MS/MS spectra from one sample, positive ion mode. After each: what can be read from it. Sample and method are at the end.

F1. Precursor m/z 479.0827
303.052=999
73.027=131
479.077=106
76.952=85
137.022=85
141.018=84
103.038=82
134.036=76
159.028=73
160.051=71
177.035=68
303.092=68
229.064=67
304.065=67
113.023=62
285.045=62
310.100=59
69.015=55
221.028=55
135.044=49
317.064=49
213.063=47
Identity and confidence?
Mass differences fit C6H8O6 to 303.052. Fragments with one fitting formula: 113.023 C5H5O3+. No formula scored well. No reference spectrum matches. Elutes at 7.8 min.

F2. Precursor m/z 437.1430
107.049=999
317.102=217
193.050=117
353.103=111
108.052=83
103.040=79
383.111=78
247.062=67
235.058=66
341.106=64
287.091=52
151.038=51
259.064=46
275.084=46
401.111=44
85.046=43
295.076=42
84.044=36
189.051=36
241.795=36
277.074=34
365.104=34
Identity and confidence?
[M+H]+ of C21H24O10; a weak lead is Nothofagin, O=C(CCc1ccc(O)cc1)c1c(O)cc(O)c(C2OC(CO)C(O)C(O)C2O)c1O or something close to it. A better scan would help confirm this. (p = 0.54). Elutes at 7.6 min.
Annotated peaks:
- 107.049 C7H7O+
- 193.050 C10H9O4+
- 259.064 C7H15O10+
- 287.091 C16H15O5+
- 317.102 C17H17O6+
- 383.111 C21H19O7+ (loss of 3 H2O)
Possible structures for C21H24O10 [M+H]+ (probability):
- Nothofagin, O=C(CCc1ccc(O)cc1)c1c(O)cc(O)c(C2OC(CO)C(O)C(O)C2O)c1O (17%)
- Phloridzin, O=C(CCc1ccc(O)cc1)c1c(O)cc(O)cc1OC1OC(CO)C(O)C(O)C1O (16%)
- something else (67%)

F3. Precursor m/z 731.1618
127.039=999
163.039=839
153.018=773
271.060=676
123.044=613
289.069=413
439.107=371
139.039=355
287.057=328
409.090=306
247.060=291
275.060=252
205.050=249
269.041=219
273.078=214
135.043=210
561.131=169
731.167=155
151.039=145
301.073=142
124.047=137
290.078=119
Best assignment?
Ion formula probably C30H35O21+. (p = 0.78). Elutes at 7.8 min.
Annotated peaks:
- 123.044 C7H7O2+
- 127.039 C6H7O3+
- 139.039 C7H7O3+
- 151.039 C8H7O3+
- 153.018 C7H5O4+
- 163.039 C9H7O3+
- 205.050 C11H9O4+
- 247.060 C13H11O5+
- 271.060 C15H11O5+
- 275.060 C7H15O11+
- 289.069 C15H13O6+
- 290.078 C15H14O6+•
- 409.090 C22H17O8+
- 439.107 C16H23O14+
- 561.131 C19H29O19+
- 731.167 C30H35O21+ precursor

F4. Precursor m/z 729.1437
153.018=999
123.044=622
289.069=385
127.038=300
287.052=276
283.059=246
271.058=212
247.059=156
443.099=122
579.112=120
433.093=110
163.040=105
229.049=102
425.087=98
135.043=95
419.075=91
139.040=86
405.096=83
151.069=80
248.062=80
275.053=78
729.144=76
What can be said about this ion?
Likely formula C37H28O16 ([M+H]+, ion C37H29O16+). (p = 0.76). Elutes at 7.5 min.
Annotated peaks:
- 123.044 C7H7O2+
- 127.038 C6H7O3+
- 153.018 C7H5O4+
- 229.049 C13H9O4+
- 247.059 C13H11O5+
- 283.059 C16H11O5+
- 289.069 C15H13O6+
- 405.096 C23H17O7+
- 419.075 C23H15O8+
- 425.087 C22H17O9+
- 579.112 C29H23O13+
- 729.144 C37H29O16+ precursor

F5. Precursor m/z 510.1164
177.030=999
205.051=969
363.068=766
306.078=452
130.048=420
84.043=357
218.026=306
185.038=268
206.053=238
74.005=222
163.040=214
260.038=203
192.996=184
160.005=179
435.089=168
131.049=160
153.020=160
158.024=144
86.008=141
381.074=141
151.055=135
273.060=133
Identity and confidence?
Mass differences fit C5H7NO3 to 381.074. No formula scored well. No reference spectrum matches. Elutes at 7.5 min.

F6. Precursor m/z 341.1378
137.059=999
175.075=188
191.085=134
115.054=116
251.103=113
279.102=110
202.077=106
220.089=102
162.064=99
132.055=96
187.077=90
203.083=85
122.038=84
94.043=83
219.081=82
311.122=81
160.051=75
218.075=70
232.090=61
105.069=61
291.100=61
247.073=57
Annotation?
Composition C20H21O5+; not identified further. A better scan would help confirm this. (p = 0.98). Elutes at 7.6 min.
Annotated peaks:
- 105.069 C8H9+
- 115.054 C9H7+
- 137.059 C8H9O2+
- 175.075 C11H11O2+
- 191.085 C15H11+
- 202.077 C16H10+•
- 219.081 C16H11O+
- 279.102 C18H15O3+ (loss of C2H6O2)
- 291.100 C19H15O3+ (loss of CH6O2)

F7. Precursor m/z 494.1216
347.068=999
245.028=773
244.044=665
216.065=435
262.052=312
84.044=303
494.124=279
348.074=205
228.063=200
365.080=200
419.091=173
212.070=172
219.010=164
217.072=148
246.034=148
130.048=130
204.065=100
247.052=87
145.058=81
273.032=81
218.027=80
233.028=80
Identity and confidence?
Likely formula C21H23N3O9S ([M+H]+, ion C21H24N3O9S+). Likely class: Carboxylic acids and derivatives. (p = 0.78). Elutes at 7.6 min.
Annotated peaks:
- 84.044 C4H6NO+
- 204.065 C11H10NO3+
- 218.027 C11H8NO2S+
- 219.010 C11H7O3S+
- 228.063 C10H12O6+•
- 233.028 C8H9O8+
- 244.044 C9H10NO7+
- 245.028 C9H9O8+
- 247.052 C12H11N2O2S+
- 262.052 C13H12NO3S+
- 273.032 C13H9N2O3S+
- 347.068 C16H15N2O5S+
- 365.080 C16H17N2O6S+
- 419.091 C19H19N2O7S+ (loss of C2H5NO2)
- 494.124 C21H24N3O9S+ precursor
Possible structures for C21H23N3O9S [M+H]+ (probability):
- CC1=C(SCC(NC(=O)CCC(N)C(=O)O)C(=O)NCC(=O)O)C(=O)c2c(O)cccc2C1=O (50%)
- something else (50%)

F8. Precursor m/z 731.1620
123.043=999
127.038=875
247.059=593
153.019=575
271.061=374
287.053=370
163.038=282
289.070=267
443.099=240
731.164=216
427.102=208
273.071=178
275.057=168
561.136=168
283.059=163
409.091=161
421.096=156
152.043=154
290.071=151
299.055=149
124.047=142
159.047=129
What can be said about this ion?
Ion formula probably C30H35O21+. A better scan would help confirm this. (p = 0.76). Elutes at 7.8 min.
Annotated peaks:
- 127.038 C6H7O3+
- 153.019 C7H5O4+
- 163.038 C9H7O3+
- 247.059 C13H11O5+
- 283.059 C16H11O5+
- 287.053 C15H11O6+
- 289.070 C15H13O6+
- 299.055 C16H11O6+
- 409.091 C22H17O8+
- 421.096 C16H21O13+
- 427.102 C22H19O9+
- 731.164 C30H35O21+ precursor

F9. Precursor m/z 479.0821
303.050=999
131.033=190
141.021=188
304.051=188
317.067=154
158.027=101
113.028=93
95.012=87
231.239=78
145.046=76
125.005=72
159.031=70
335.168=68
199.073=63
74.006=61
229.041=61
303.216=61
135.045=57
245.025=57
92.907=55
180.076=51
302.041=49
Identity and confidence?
Likely formula C21H18O13 ([M+H]+, ion C21H19O13+). Likely class: Flavonoids. A better scan would help confirm this. (p = 0.78). Elutes at 7.8 min.
Annotated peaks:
- 95.012 C5H3O2+
- 131.033 C5H7O4+
- 303.050 C15H11O7+
Possible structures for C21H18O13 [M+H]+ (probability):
- Quercetin-3-O-glucuronide, O=C(O)C1OC(Oc2c(-c3ccc(O)c(O)c3)oc3cc(O)cc(O)c3c2=O)C(O)C(O)C1O (23%)
- something else (77%)

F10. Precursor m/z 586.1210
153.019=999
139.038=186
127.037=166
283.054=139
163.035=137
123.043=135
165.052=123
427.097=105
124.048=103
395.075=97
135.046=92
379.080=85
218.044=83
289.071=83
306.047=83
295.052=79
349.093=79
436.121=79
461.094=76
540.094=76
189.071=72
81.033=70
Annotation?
Ion formula probably C24H28NO14S+. A better scan would help confirm this. Elutes at 7.7 min.

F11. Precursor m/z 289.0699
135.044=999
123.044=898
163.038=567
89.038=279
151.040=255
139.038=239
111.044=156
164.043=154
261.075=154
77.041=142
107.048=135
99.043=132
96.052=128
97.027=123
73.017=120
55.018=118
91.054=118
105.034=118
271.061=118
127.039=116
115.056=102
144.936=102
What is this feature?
Composition C15H13O6+; not identified further. A better scan would help confirm this. (p = 0.94). Elutes at 7.9 min.
Annotated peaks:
- 55.018 C3H3O+
- 89.038 C7H5+
- 91.054 C7H7+
- 97.027 C5H5O2+
- 105.034 C7H5O+
- 111.044 C6H7O2+
- 123.044 C7H7O2+
- 127.039 C6H7O3+
- 135.044 C8H7O2+
- 139.038 C7H7O3+
- 163.038 C9H7O3+
- 261.075 C14H13O5+ (loss of CO)
Possible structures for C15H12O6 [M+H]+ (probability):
- O=C1c2cc(O)cc(O)c2OCC1c1ccc(O)c(O)c1 (6%)
- 3',4',5,7-Tetrahydroxyisoflavanone, O=C1c2c(O)cc(O)cc2OCC1c1ccc(O)c(O)c1 (6%)
- O=C1c2ccc(O)cc2OCC1c1cc(O)c(O)cc1O (3%)
- something else (85%)

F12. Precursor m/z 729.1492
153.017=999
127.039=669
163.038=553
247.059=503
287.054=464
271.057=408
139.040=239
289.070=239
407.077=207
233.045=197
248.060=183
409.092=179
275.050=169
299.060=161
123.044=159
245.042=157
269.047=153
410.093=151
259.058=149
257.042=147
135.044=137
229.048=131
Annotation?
Fragments with one fitting formula: 127.039 C6H7O3+, 123.044 C7H7O2+. No formula scored well. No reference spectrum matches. Elutes at 7.6 min.

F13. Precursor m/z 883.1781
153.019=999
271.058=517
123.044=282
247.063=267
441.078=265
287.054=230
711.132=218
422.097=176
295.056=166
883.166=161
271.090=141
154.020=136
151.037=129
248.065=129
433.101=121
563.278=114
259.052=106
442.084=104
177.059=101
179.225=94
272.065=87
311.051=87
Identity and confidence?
Fragments with one fitting formula: 123.044 C7H7O2+. No formula scored well. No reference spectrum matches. Elutes at 7.7 min.

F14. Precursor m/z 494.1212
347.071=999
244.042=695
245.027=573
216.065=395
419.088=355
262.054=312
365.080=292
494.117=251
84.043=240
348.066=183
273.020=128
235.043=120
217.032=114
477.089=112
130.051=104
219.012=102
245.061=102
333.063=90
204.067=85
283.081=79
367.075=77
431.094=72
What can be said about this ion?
Likely formula C21H23N3O9S ([M+H]+, ion C21H24N3O9S+). Likely class: Carboxylic acids and derivatives. (p = 0.78). Elutes at 7.6 min.
Annotated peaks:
- 217.032 C12H9O2S+
- 219.012 C7H7O8+
- 244.042 C13H10NO2S+
- 245.061 C5H13N2O9+
- 262.054 C13H12NO3S+
- 273.020 C14H9O4S+
- 283.081 C13H15O7+
- 333.063 C13H17O8S+
- 347.071 C19H13N3O2S+•
- 348.066 C17H16O6S+•
- 365.080 C16H17N2O6S+
- 494.117 C21H24N3O9S+ precursor
Possible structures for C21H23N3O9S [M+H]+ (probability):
- CC1=C(SCC(NC(=O)CCC(N)C(=O)O)C(=O)NCC(=O)O)C(=O)c2c(O)cccc2C1=O (50%)
- something else (50%)

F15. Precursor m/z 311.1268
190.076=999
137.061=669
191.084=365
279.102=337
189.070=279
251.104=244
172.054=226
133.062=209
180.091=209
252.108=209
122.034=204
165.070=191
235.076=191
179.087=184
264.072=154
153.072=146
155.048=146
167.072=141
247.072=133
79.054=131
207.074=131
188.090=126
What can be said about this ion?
Ion formula probably C19H19O4+. A better scan would help confirm this. Elutes at 7.6 min.

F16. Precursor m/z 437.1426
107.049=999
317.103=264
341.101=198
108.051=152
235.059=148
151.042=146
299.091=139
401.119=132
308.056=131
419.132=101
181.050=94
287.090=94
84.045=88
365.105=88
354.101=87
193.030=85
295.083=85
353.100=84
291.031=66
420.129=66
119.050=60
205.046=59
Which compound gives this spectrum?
[M+H]+ of C21H24O10; a weak lead is Nothofagin, O=C(CCc1ccc(O)cc1)c1c(O)cc(O)c(C2OC(CO)C(O)C(O)C2O)c1O or something close to it. (p = 0.56). Elutes at 7.5 min.
Annotated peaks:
- 107.049 C7H7O+
- 119.050 C8H7O+
- 181.050 C9H9O4+
- 235.059 C12H11O5+
- 287.090 C16H15O5+
- 299.091 C17H15O5+
- 341.101 C19H17O6+ (loss of C2H8O4)
- 353.100 C20H17O6+ (loss of CH8O4)
- 419.132 C21H23O9+ (loss of H2O)
Possible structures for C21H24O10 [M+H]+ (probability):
- Phloridzin, O=C(CCc1ccc(O)cc1)c1c(O)cc(O)cc1OC1OC(CO)C(O)C(O)C1O (26%)
- Nothofagin, O=C(CCc1ccc(O)cc1)c1c(O)cc(O)c(C2OC(CO)C(O)C(O)C2O)c1O (16%)
- O=C(CCc1cccc(O)c1)c1c(O)cc(O)c(C2OC(CO)C(O)C(O)C2O)c1O (in silico) (3%)
- something else (55%)

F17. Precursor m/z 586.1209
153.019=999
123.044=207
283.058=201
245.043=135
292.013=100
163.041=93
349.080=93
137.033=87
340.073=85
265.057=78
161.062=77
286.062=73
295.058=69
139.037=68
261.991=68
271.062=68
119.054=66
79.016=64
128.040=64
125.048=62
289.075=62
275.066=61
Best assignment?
Ion formula probably C24H28NO14S+. A better scan would help confirm this. (p = 0.78). Elutes at 7.7 min.
Annotated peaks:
- 123.044 C7H7O2+
- 153.019 C7H5O4+
- 161.062 C7H13O2S+
- 245.043 C13H9O5+
- 271.062 C12H15O5S+
- 289.075 C8H17O11+
- 292.013 C5H10NO13+
- 295.058 C21H11S+
- 349.080 C10H21O11S+

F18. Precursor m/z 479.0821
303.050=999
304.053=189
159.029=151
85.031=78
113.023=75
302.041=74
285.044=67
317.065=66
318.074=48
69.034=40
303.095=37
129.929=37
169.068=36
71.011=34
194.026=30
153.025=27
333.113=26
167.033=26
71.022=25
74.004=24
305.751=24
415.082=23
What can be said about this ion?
[M+H]+ of C21H18O13; a weak lead is Quercetin-3-O-glucuronide, O=C(O)C1OC(Oc2c(-c3ccc(O)c(O)c3)oc3cc(O)cc(O)c3c2=O)C(O)C(O)C1O or something close to it. Likely class: Flavonoids. A better scan would help confirm this. (p = 0.58). Elutes at 7.6 min.
Annotated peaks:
- 69.034 C4H5O+
- 113.023 C5H5O3+
- 159.029 C6H7O5+
- 303.050 C15H11O7+
- 317.065 C16H13O7+
Possible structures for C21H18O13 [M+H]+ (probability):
- Quercetin-3-O-glucuronide, O=C(O)C1OC(Oc2c(-c3ccc(O)c(O)c3)oc3cc(O)cc(O)c3c2=O)C(O)C(O)C1O (58%)
- O=CC(O)C(O)C(O)C(O)C(=O)Oc1c(-c2ccc(O)c(O)c2)oc2cc(O)cc(O)c2c1=O (17%)
- O=C(Oc1c(-c2ccc(O)c(O)c2)oc2cc(O)cc(O)c2c1=O)C1OC(O)C(O)C(O)C1O (3%)
- something else (22%)

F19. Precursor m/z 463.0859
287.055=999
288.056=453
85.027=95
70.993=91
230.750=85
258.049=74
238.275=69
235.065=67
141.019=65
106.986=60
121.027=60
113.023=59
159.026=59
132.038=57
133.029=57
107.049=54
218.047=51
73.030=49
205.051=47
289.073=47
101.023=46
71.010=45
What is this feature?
Likely formula C21H18O12 ([M+H]+, ion C21H19O12+). Likely class: Flavonoids. (p = 0.90). Elutes at 7.8 min.
Annotated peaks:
- 85.027 C4H5O2+
- 101.023 C4H5O3+
- 107.049 C7H7O+
- 113.023 C5H5O3+
- 141.019 C6H5O4+
- 287.055 C15H11O6+
Possible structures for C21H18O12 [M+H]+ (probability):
- Scutellarein-7-glucuronide, O=C(O)C1OC(Oc2cc3oc(-c4ccc(O)cc4)cc(=O)c3c(O)c2O)C(O)C(O)C1O (10%)
- Kaempferol 3-glucuronide, O=C(O)C1OC(Oc2c(-c3ccc(O)cc3)oc3cc(O)cc(O)c3c2=O)C(O)C(O)C1O (4%)
- Luteolin 3'-o-glucuronide, O=C(O)C1OC(Oc2cc(-c3cc(=O)c4c(O)cc(O)cc4o3)ccc2O)C(O)C(O)C1O (3%)
- something else (83%)

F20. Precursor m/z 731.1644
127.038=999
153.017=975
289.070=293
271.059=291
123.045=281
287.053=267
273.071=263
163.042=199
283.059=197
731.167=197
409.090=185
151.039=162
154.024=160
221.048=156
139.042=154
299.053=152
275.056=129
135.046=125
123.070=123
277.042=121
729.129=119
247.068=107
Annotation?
Ion formula probably C30H35O21+. A better scan would help confirm this. (p = 0.78). Elutes at 7.5 min.
Annotated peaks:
- 123.045 C7H7O2+
- 127.038 C6H7O3+
- 151.039 C8H7O3+
- 153.017 C7H5O4+
- 271.059 C15H11O5+
- 283.059 C16H11O5+
- 289.070 C15H13O6+
- 409.090 C22H17O8+

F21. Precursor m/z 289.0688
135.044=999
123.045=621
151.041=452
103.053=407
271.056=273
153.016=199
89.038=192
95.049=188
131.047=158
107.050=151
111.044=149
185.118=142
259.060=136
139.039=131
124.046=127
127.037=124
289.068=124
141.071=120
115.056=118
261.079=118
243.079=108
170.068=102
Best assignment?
Composition C15H13O6+; not identified further. Elutes at 7.9 min.

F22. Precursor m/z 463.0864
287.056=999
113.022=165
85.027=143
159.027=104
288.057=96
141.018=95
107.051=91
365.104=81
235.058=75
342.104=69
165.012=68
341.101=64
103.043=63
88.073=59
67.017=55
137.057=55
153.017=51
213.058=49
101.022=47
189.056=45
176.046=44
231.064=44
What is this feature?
Composition C21H19O12+; not identified further. Elutes at 7.8 min.

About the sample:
Organism: Nepenthes x ventrata
Instrument: Bruker Daltonics maXis series
Sample: method: concentrated injection, positive mode; treatment: fed Drosophila melanogaster; time: 72 h; extract: polar (methanol buffer); material: pitcher tissue
Study: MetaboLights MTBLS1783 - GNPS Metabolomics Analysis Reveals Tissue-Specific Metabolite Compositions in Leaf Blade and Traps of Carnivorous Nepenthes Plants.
